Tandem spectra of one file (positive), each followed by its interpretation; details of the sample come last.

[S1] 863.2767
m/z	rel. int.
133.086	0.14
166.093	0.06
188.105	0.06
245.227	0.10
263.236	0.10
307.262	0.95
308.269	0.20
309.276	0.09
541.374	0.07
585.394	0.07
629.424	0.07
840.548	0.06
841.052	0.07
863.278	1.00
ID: Low-mass fragments fit 133.086 C6H13O3+. RT 11.6 min.

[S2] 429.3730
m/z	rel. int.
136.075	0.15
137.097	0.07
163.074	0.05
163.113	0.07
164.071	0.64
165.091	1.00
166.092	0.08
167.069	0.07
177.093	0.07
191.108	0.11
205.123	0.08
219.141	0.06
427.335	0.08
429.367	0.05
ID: C29H49O2+; most likely C29H48O2 as [M+H]+. No structure assigned. This scan alone may not settle the call. RT 8.9 min.
Chance of each structure for C29H48O2 [M+H]+: Cc1c(C)c2c(c(C)c1O)CCC(C)(C=CCC(C)CCCC(C)CCCC(C)C)O2 (0.17) | Cc1c(C)c2c(c(C)c1O)CCC(C)(CCCC(C)CCCC(C)CCC1CC1C)O2 (0.05) | C=C(C)C(CCC(C)CCCC(C)C)CCC1(C)CCc2c(C)c(O)c(C)c(C)c2O1 (0.04) | CCCCCCCCCCCCCC=CCC1(C)CCc2c(C)c(O)c(C)c(C)c2O1 (0.03) | something else (0.71)
Peak assignments: m/z 137.097 C9H13O+ | m/z 165.091 C10H13O2+ | m/z 205.123 C13H17O2+

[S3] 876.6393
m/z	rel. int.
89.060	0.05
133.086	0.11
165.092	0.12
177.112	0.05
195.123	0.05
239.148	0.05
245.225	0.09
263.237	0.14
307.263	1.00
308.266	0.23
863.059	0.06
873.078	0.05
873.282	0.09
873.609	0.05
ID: Low-mass fragments fit 165.092 C10H13O2+, 133.086 C6H13O3+. RT 10.8 min.

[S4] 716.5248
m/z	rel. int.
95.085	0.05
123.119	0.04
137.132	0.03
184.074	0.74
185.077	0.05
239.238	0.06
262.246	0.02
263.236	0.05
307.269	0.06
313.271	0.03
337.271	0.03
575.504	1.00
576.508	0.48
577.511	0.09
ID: The ion is C39H75NO8P+. Likely class: Glycerophospholipids. This scan alone may not settle the call. RT 9.9 min.
Peak assignments: m/z 95.085 C7H11+ | m/z 184.074 C5H15NO4P+ | m/z 239.238 C16H31O+ | m/z 575.504 C37H67O4+

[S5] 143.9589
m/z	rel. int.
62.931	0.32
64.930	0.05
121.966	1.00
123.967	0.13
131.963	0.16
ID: Likely inorganic or metal-containing ion. RT 11.2 min.

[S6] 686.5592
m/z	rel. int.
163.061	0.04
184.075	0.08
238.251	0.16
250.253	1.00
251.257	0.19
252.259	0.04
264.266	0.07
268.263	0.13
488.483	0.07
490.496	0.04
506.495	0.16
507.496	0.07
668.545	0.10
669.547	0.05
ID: Tentatively the lipid HexCer 33:1;O2 (C39H75NO8, [M+H]+). RT 10.2 min.
Peak assignments: m/z 163.061 C6H11O5+ | m/z 184.075 C12H10NO+ | m/z 250.253 C17H32N+ | m/z 268.263 C17H34NO+ | m/z 488.483 C33H62NO+ | m/z 506.495 C33H64NO2+ | m/z 668.545 C39H74NO7+ (H2O lost)

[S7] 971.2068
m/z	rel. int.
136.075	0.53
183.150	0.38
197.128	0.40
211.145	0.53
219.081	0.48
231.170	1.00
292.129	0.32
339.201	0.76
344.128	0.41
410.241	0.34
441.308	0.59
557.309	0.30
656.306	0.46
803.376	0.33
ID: Unassigned. RT 5.6 min.

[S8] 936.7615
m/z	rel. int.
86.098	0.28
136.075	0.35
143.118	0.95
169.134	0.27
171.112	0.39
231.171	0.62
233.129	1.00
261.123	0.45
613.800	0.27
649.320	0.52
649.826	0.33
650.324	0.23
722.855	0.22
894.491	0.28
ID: Low-mass fragments fit 169.134 C9H17N2O+, 143.118 C7H15N2O+. RT 5.3 min.

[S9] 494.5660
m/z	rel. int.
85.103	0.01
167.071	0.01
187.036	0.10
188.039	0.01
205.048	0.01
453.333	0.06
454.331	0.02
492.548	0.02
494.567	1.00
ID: Ion formula probably C34H72N+. This scan alone may not settle the call. RT 10.3 min.

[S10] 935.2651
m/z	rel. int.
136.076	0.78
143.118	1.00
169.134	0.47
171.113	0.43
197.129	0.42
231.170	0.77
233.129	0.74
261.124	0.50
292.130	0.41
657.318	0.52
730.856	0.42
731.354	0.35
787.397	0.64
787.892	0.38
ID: Low-mass fragments fit 169.134 C9H17N2O+, 143.118 C7H15N2O+, 136.076 C8H10NO+. RT 5.2 min.

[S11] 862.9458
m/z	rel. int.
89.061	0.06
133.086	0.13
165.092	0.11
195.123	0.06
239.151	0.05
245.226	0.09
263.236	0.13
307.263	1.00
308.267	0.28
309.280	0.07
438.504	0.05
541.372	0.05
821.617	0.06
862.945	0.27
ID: Low-mass fragments fit 165.092 C10H13O2+, 133.086 C6H13O3+. RT 11.0 min.

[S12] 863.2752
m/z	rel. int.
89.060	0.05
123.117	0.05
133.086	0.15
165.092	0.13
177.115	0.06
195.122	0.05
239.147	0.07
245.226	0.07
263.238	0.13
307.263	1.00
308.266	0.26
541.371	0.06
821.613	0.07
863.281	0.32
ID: Low-mass fragments fit 165.092 C10H13O2+, 133.086 C6H13O3+. RT 10.7 min.

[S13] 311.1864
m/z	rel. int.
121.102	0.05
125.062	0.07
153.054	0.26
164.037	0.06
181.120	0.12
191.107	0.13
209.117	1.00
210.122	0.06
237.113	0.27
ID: C17H27O5+; most likely C17H26O5 as [M+H]+. No structure assigned. RT 5.9 min.
Peak assignments: m/z 121.102 C9H13+ | m/z 153.054 C8H9O3+ | m/z 191.107 C12H15O2+ | m/z 209.117 C12H17O3+ | m/z 237.113 C13H17O4+ (C4H10O lost)

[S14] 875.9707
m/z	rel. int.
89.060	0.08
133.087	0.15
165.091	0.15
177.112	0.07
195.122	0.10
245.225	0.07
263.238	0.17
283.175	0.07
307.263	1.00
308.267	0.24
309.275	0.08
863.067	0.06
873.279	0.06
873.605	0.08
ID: Low-mass fragments fit 133.087 C6H13O3+, 89.060 C4H9O2+. RT 10.7 min.

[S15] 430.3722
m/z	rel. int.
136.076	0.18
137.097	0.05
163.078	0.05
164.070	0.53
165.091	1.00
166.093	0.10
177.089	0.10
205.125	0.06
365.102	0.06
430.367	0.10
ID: Low-mass fragments fit 137.097 C9H13O+, 136.076 C8H10NO+. RT 8.7 min.

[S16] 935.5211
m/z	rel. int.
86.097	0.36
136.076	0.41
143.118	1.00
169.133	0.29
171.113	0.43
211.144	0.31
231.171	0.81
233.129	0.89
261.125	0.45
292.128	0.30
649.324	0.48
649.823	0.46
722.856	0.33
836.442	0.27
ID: Low-mass fragments fit 171.113 C8H15N2O2+, 143.118 C7H15N2O+, 136.076 C8H10NO+. RT 5.4 min.

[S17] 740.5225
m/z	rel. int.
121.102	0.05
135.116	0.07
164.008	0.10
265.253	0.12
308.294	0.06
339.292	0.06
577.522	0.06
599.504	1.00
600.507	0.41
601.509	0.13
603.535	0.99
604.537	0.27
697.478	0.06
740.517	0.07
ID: Likely the lipid PE 34:1 (C39H76NO8P, [M+Na]+). This ion alone may not settle the call. RT 13.1 min.
Peak assignments: m/z 121.102 C9H13+ | m/z 135.116 C10H15+ | m/z 164.008 C2H8NNaO4P+ | m/z 265.253 C18H33O+ | m/z 308.294 C18H39NNaO+ | m/z 577.522 C37H69O4+ | m/z 599.504 C37H68NaO4+ | m/z 603.535 C37H72NaO4+ | m/z 697.478 C37H71NaO8P+ (C2H5N lost) | m/z 740.517 precursor

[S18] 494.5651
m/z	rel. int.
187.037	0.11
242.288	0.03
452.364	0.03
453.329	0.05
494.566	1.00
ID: Ion formula probably C34H72N+. This scan alone may not settle the call. RT 9.5 min.

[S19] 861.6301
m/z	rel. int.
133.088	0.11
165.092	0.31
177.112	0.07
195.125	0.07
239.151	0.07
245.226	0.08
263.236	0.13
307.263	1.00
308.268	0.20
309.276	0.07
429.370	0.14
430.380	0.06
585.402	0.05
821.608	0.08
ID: Low-mass fragments fit 165.092 C10H13O2+. RT 10.9 min.

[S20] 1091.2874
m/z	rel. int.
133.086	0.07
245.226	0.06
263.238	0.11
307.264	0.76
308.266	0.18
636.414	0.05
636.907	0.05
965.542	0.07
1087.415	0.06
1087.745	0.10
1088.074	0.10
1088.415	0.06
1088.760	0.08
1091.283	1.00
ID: Low-mass fragments fit 133.086 C6H13O3+. RT 12.8 min.

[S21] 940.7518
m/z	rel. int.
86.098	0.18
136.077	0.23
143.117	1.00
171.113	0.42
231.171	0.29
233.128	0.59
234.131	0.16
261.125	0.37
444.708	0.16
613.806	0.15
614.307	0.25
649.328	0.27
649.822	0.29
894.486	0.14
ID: Low-mass fragments fit 171.113 C8H15N2O2+. RT 5.4 min.

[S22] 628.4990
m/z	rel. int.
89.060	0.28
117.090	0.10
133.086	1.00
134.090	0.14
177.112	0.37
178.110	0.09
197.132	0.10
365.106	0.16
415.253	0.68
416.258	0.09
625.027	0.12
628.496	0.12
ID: C32H70NO10+; most likely C32H66O10 as [M+NH4]+. No structure assigned. This scan alone may not settle the call. RT 8.5 min.
Chance of each structure for C32H66O10 [M+NH4]+: CCCCCCCCCCCCCCOCCOCCOCCOCCOCCOCCOCCOCCOCCO (0.20) | CCCCCCCCCCCCC(C)OCCOCCOCCOCCOCCOCCOCCOCCOCCO (in silico) (0.05) | something else (0.75)
Peak assignments: m/z 89.060 C4H9O2+ | m/z 133.086 C6H13O3+ | m/z 177.112 C8H17O4+ | m/z 628.496 precursor

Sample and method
Source given for the study: food metagenome
MS platform: maXis
Run details: method: C18 RP-UHPLC, positive mode, maXis Impact; extract: ethanol; material: Milk_cows_fluid_whole
Dataset: GFOP - Food - Plate8 normalLQ
Accession: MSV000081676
